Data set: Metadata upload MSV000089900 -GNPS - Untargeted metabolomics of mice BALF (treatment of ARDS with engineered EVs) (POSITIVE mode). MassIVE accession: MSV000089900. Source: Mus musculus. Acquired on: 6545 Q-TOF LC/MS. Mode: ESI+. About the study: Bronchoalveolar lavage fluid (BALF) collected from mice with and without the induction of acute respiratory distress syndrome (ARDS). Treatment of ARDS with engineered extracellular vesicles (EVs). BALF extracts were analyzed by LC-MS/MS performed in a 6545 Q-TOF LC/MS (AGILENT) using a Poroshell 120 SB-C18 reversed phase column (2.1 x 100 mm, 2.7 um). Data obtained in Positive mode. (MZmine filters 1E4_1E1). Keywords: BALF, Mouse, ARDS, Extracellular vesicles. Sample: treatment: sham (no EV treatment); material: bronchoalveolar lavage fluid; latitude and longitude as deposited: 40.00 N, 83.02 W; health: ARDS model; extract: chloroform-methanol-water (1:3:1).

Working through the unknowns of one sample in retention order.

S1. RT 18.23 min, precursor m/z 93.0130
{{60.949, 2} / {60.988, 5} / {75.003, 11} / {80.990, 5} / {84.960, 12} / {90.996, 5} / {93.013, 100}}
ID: Likely inorganic or metal-containing ion. This scan alone may not settle the call.

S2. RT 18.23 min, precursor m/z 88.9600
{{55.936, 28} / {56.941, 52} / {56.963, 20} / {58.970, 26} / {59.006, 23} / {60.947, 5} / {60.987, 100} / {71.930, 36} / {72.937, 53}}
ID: Likely inorganic or metal-containing ion.

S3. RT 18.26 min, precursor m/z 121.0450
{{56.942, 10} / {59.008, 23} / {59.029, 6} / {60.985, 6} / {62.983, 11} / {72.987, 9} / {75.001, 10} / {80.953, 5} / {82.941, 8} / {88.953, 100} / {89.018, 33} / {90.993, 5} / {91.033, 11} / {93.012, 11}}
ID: Mass differences fit C2H4 to 93.012, CH4O to 89.018.

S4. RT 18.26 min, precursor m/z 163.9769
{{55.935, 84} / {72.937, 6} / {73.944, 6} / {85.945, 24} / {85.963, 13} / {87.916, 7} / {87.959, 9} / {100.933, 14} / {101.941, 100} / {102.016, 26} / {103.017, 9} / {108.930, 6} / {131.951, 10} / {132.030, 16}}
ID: Likely inorganic or metal-containing ion.

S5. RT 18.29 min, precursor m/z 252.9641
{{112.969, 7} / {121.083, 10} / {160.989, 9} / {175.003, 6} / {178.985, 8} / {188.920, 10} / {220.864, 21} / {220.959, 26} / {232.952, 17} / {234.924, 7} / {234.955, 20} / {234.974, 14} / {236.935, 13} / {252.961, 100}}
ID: Likely inorganic or metal-containing ion.

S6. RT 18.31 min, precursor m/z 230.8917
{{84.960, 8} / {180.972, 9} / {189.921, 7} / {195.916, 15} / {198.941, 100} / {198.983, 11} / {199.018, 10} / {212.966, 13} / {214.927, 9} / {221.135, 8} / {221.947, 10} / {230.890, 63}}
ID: Likely inorganic or metal-containing ion.

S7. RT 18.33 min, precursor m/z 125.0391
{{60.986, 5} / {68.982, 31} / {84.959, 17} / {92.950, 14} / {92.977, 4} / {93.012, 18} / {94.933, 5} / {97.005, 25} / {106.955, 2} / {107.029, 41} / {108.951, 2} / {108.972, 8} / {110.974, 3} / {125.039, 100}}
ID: Reads as aluminium adduct ion (AlC2H10O4+).

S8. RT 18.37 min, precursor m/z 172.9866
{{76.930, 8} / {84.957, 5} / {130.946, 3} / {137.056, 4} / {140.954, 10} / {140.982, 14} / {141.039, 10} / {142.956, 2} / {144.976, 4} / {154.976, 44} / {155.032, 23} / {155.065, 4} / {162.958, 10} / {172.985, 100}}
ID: Likely inorganic or metal-containing ion.

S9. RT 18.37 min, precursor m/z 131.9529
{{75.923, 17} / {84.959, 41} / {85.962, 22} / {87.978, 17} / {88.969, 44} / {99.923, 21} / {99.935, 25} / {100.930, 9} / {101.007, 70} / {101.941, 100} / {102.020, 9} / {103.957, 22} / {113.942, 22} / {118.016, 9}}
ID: Likely inorganic or metal-containing ion.

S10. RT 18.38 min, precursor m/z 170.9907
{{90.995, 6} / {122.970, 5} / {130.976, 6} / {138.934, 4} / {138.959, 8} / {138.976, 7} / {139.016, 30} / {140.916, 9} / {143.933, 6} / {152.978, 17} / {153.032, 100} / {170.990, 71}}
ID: Reads as calcium adduct ion (CaC4H7N2OS+).

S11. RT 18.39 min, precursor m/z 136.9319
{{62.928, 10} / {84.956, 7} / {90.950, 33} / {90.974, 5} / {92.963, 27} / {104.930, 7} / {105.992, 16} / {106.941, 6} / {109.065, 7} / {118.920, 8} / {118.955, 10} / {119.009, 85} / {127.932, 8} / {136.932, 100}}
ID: Likely inorganic or metal-containing ion.

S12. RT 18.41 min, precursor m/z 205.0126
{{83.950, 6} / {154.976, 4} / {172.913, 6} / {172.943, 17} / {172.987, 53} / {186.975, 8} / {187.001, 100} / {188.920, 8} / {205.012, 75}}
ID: Likely inorganic or metal-containing ion. This scan alone may not settle the call.

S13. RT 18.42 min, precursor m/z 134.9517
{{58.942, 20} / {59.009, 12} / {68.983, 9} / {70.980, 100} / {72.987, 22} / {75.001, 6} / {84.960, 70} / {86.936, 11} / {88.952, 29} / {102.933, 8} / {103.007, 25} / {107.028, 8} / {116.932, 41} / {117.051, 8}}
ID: Likely inorganic or metal-containing ion.

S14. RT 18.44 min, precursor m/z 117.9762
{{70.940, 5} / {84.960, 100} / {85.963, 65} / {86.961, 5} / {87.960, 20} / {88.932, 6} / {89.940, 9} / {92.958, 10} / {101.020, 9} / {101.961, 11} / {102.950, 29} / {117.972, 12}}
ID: Likely inorganic or metal-containing ion.

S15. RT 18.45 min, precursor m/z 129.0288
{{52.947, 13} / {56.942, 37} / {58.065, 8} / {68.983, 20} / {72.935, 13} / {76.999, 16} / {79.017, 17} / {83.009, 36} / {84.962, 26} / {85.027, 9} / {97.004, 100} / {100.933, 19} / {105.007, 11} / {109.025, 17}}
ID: Likely inorganic or metal-containing ion. This scan alone may not settle the call.

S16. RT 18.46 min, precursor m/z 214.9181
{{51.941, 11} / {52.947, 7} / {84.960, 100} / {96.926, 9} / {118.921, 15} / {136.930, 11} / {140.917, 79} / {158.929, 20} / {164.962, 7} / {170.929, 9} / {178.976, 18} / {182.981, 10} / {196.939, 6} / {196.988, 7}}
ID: Likely inorganic or metal-containing ion.

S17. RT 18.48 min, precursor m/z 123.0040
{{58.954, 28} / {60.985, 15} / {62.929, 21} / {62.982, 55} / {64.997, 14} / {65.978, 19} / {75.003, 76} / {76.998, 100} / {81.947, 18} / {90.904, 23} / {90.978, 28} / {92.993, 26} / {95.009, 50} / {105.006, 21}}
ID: Mass differences fit CO to 95.009, CH4O to 90.978, CH2O2 to 76.998, C2H4O2 to 62.982.

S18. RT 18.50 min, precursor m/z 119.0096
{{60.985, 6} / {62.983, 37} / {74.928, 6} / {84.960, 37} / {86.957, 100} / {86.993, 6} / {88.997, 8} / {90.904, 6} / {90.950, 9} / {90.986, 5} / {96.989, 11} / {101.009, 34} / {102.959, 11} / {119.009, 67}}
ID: Likely inorganic or metal-containing ion.

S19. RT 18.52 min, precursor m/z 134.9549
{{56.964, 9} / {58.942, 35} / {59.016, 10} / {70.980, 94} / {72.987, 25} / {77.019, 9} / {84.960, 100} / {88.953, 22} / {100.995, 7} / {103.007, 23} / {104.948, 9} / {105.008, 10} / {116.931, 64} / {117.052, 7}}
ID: Likely inorganic or metal-containing ion.

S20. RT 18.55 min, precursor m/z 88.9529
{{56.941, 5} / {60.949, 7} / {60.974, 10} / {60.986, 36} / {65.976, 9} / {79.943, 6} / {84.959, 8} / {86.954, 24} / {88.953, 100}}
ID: Likely inorganic or metal-containing ion.

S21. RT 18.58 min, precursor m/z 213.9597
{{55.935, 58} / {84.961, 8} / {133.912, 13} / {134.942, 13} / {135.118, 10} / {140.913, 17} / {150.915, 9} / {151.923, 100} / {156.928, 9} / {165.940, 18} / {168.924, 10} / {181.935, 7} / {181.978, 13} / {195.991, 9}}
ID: Likely inorganic or metal-containing ion.

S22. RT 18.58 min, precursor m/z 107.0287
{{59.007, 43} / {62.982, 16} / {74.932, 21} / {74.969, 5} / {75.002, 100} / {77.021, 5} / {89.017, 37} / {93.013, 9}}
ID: Mass differences fit H2O to 89.017, CH4O to 75.002.

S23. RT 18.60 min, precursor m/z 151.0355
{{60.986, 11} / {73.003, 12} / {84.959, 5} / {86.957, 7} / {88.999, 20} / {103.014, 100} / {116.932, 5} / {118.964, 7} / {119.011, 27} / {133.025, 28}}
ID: Formula candidates: C3H7N2O5+ 0.85. If right, neutral C3H6N2O5, [M+H]+. Assuming C3H7N2O5+: fragments: 133.025 C3H5N2O4+, 103.014 C2H3N2O3+. Mass differences fit H2O to 133.025.

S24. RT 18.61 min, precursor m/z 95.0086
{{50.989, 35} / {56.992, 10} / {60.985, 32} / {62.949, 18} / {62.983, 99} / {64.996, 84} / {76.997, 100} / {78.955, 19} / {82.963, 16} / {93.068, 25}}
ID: Mass differences fit H2O to 76.997, CH4O to 62.983.

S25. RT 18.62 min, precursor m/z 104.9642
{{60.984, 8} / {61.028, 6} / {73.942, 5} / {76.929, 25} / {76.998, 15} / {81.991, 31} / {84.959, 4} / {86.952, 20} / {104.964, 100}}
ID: Likely inorganic or metal-containing ion. This scan alone may not settle the call.

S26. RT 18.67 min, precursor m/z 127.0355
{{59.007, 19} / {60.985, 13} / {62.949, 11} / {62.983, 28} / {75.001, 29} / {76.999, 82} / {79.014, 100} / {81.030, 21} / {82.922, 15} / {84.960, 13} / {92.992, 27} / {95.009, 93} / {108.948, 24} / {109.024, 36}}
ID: Reads as magnesium adduct ion (MgC3H7N2O2+).

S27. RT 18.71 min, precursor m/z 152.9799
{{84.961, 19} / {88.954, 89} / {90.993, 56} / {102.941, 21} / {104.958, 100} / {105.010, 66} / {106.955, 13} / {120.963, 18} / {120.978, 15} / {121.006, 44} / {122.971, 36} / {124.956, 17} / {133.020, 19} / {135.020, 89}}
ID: Likely inorganic or metal-containing ion. This scan alone may not settle the call.

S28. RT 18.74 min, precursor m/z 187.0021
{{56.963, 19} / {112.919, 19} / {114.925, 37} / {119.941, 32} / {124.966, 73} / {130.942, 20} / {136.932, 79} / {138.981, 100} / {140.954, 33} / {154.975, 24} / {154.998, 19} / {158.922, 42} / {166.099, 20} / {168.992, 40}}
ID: Ion formula probably C4H12O2PS2+. Much of the strong signal is not assigned to this ion.

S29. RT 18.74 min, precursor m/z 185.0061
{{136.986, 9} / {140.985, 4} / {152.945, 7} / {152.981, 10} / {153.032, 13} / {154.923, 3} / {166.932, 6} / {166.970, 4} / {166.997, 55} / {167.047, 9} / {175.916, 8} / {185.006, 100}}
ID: Likely inorganic or metal-containing ion. This scan alone may not settle the call.
